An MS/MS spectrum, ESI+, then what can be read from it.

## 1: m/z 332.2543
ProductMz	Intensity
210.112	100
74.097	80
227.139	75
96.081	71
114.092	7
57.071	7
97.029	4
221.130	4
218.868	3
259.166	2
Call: Best ion formula, uncertain: C16H34N3O4+. This ion alone may not settle the call. Retention 2.5 min.

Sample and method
Source given for the study: environmental samples
Mass spectrometer: Q Exactive
Setting: shipboard incubation experiment
Material: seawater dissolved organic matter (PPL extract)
Method: LC-MS/MS positive mode, Q Exactive
Dataset: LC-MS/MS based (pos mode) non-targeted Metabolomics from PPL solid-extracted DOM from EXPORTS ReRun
